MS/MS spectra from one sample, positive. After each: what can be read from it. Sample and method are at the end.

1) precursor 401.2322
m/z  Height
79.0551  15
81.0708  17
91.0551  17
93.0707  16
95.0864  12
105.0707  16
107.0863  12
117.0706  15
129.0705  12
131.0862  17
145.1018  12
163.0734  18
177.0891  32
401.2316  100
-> By mass alone: 145.1018 C11H13+, 131.0862 C10H11+, 129.0705 C10H9+, 117.0706 C9H9+, 107.0863 C8H11+, 105.0707 C8H9+, 95.0864 C7H11+, 93.0707 C7H9+, 91.0551 C7H7+, 81.0708 C6H9+, 79.0551 C6H7+. Possible markers: 91.0551 (benzyl or tropylium). Tentative formulas, best first: C22H34NaO5+, score 0.14. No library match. Retention time: 5.5 min.

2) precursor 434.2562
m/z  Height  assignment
79.0552  57  C6H7+
91.0551  54  C7H7+
93.0708  66  C7H9+
95.0500  48  C6H7O+
105.0707  56  C8H9+
107.0863  100  C8H11+
131.0862  74  C10H11+
145.1017  52  C11H13+
149.0967  55  C10H13O+
184.1340  51  C10H18NO2+
217.0865  67  C13H13O3+
255.1020  74
363.1967  64  C24H27O3+ (loss of H9NO3)
434.2561  48  C24H36NO6+ precursor
-> Tentative composition C24H36NO6+. Retention time: 5.5 min.

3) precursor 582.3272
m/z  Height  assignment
79.0551  63  C6H7+
91.0551  61  C7H7+
105.0706  94  C8H9+
107.0863  61  C8H11+
117.0706  85  C9H9+
129.0705  81  C10H9+
131.0862  58  C10H11+
133.1017  100  C10H13+
155.0861  63  C12H11+
173.0968  64  C12H13O+
183.0812  65  C13H11O+
199.1125  53  C14H15O+
349.2172  65
367.2280  80
-> [M+NH4]+ of C30H44O10; a weak lead is Macrolactin R, CC1CCCC=CC=CC(O)CC(O)CC=CC=CC(OC2OC(CO)C(O)C(O)C2O)CC=CC=CC(=O)O1 or something close to it. Retention time: 5.5 min.
Chance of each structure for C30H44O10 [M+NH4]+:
- 35% Macrolactin R, CC1CCCC=CC=CC(O)CC(O)CC=CC=CC(OC2OC(CO)C(O)C(O)C2O)CC=CC=CC(=O)O1
- 65% none of these

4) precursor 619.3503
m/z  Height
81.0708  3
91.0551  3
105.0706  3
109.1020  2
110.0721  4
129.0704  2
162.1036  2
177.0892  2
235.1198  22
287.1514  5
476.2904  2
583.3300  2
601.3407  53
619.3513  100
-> Losses from the precursor: H2O to 601.3407. By mass alone: 110.0721 C5H8N3+, 105.0706 C8H9+, 91.0551 C7H7+, 81.0708 C6H9+. Tentative formulas, best first: C27H51N6O8S+, score 0.14; C35H47N4O6+, score 0.11. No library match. Retention time: 5.5 min.

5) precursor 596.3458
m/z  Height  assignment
79.0550  59  C6H7+
91.0549  58  C7H7+
93.0706  67  C7H9+
95.0862  53  C7H11+
105.0705  56  C8H9+
117.0704  73  C9H9+
129.0703  74  C10H9+
131.0859  100  C10H11+
155.0859  61  C12H11+
157.1015  60  C12H13+
169.1015  72  C13H13+
181.1015  58  C14H13+
363.2326  95
381.2432  70
-> Ion C31H50NO10+, likely [M+NH4]+ of C31H46O10; structure open. Retention time: 5.6 min.

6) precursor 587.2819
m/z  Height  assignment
123.0814  2  C8H11O+
128.0711  2
177.0889  2  C9H14NaO2+
188.0924  2
202.1080  4
203.0538  3  C6H12NaO6+
217.1206  2  C12H18NaO2+
243.0999  3  C13H16NaO3+
313.1795  4  C18H26NaO3+
375.1435  3  C18H24NaO7+
407.2208  30  C24H32NaO4+ (loss of C6H12O6)
409.2360  13  C24H34NaO4+ (loss of C6H10O6)
421.1477  4  C19H26NaO9+ (loss of C11H18O)
587.2847  100  C30H44NaO10+ precursor
-> [M+Na]+ of C30H44O10; a weak lead is Macrolactin R, CC1CCCC=CC=CC(O)CC(O)CC=CC=CC(OC2OC(CO)C(O)C(O)C2O)CC=CC=CC(=O)O1 or something close to it. Retention time: 5.6 min.
Chance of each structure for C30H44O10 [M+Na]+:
- 25% Macrolactin R, CC1CCCC=CC=CC(O)CC(O)CC=CC=CC(OC2OC(CO)C(O)C(O)C2O)CC=CC=CC(=O)O1
- 5% Bamemacrolactin C, CC1CCC(O)C=CC=CCCC(O)CC=CC=CC(OC2OC(CO)C(O)C(O)C2O)CC=CC=CC(=O)O1
- 70% none of these

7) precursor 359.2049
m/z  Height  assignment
137.1079  27  C8H13N2+
177.0890  100  C7H9N6+ (loss of C7H18O5)
193.1205  1
207.0997  37
223.1332  2
253.1416  3
283.1524  4
-> Composition C14H27N6O5+; not identified further. Likely class: Organonitrogen compounds. Retention time: 5.6 min.
Chance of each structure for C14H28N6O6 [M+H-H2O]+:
- 30% COCN(CO)c1nc(N(COC)COC)nc(N(COC)COC)n1
- 70% none of these

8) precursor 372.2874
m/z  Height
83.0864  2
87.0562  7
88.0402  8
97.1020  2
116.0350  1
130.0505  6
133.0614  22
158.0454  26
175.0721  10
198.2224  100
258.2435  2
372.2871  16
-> Tentative formulas, best first: C19H38N3O4+, score 0.86. Top candidate: [M+H]+ of C19H37N3O4. If C19H38N3O4+: fragment formulas: 198.2224 C13H28N+, 175.0721 C6H11N2O4+, 158.0454 C6H8NO4+, 133.0614 C4H9N2O3+, 130.0505 C5H8NO3+, 88.0402 C3H6NO2+, 87.0562 C3H7N2O+. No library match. Retention time: 5.6 min.

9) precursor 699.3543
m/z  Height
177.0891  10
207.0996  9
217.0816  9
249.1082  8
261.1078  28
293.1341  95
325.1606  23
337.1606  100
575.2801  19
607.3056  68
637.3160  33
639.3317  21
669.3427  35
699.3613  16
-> Losses from the precursor: CH2O to 669.3427, C2H4O2 to 639.3317. No formula scored well. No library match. Retention time: 5.6 min.

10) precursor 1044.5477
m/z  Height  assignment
87.0561  29  C3H7N2O+
136.0762  100  C8H10NO+
167.0822  36  C8H11N2O2+
184.1086  21  C8H14N3O2+
184.2067  85  C12H26N+
208.1087  22  C10H14N3O2+
209.0926  22  C10H13N2O3+
209.1909  35  C14H25O+
212.1037  67  C9H14N3O3+
233.0934  25  C12H13N2O3+
253.2276  24
271.2391  29  C15H31N2O2+
281.1251  21
1044.5475  29  C47H74N13O14+ precursor
-> Tentative composition C47H74N13O14+. Retention time: 5.6 min.

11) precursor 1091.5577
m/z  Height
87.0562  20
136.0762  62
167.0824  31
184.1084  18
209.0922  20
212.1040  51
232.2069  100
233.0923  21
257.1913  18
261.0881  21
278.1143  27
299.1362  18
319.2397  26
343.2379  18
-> By mass alone: 167.0824 C8H11N2O2+, 136.0762 C8H10NO+, 87.0562 C3H7N2O+. Possible markers: 136.0762 (tyrosine immonium). No formula scored well. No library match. Retention time: 5.6 min.

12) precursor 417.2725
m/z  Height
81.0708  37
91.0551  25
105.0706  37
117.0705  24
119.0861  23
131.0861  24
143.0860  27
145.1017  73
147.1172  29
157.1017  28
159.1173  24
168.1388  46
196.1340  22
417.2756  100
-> By mass alone: 168.1388 C10H18NO+, 159.1173 C12H15+, 157.1017 C12H13+, 147.1172 C11H15+, 145.1017 C11H13+, 143.0860 C11H11+, 131.0861 C10H11+, 119.0861 C9H11+, 117.0705 C9H9+, 105.0706 C8H9+, 91.0551 C7H7+, 81.0708 C6H9+. Possible markers: 91.0551 (benzyl or tropylium). Tentative formulas, best first: C19H37N4O6+, score 0.41. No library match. Retention time: 5.7 min.

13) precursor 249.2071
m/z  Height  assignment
81.0708  9  C6H9+ (loss of C7H20O4)
91.0551  12  C7H7+ (loss of C6H22O4)
93.0708  7  C7H9+ (loss of C6H20O4)
95.0864  10  C7H11+ (loss of C6H18O4)
97.1020  11  C7H13+ (loss of C6H16O4)
107.0864  8  C8H11+ (loss of C5H18O4)
109.1019  12  C8H13+ (loss of C5H16O4)
115.1125  100  C7H15O+ (loss of C6H14O3)
117.0917  55  C6H13O2+ (loss of C7H16O2)
119.0863  12  C9H11+ (loss of C4H18O4)
121.1019  12  C9H13+ (loss of C4H16O4)
123.0811  16  C8H11O+ (loss of C5H18O3)
133.1018  11  C10H13+ (loss of C3H16O4)
173.1544  54  C10H21O2+ (loss of C3H8O2)
-> Ion C13H29O4+, likely [M+H]+ of C13H28O4; structure open. Likely class: Organooxygen compounds. Retention time: 5.7 min.

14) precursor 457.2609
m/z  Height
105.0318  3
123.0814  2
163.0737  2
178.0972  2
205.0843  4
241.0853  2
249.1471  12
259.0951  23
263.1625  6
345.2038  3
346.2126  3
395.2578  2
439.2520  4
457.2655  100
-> Losses from the precursor: H2O to 439.2520. By mass alone: 123.0814 C8H11O+. No formula scored well. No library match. Retention time: 5.7 min.

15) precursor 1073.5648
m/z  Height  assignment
86.0608  30  C4H8NO+
87.0560  30  C3H7N2O+
101.0719  23  C4H9N2O+
136.0765  36  C8H10NO+
157.0614  24  C6H9N2O3+
162.0558  30  C9H8NO2+
198.2225  100  C13H28N+
209.0925  23  C10H13N2O3+
210.0888  23  C9H12N3O3+
212.1034  33  C9H14N3O3+
285.2550  27  C16H33N2O2+
309.2544  19  C18H33N2O2+
327.2665  22  C18H35N2O3+
652.4033  26
-> Tentative composition C49H77N12O15+. Retention time: 5.7 min.

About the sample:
Listed for the study as a whole: Epicoccum, Bacillus
Acquired on: Q Exactive
Preparation in this study: Crude extracts of 1 L cultures grown for 1 week; analysed on a Q Exactive mass spectrometer.
Study design: Crude extracts of fungal and bacterial strains isolated from citrus trees under high citrus greening (HLB) pressure were profiled by LC-MS. All strains inhibited Liberibacter crescens in vitro. The design has no replicated comparison groups.
Run details: time: 1 week; material: crude extract of culture
Dataset: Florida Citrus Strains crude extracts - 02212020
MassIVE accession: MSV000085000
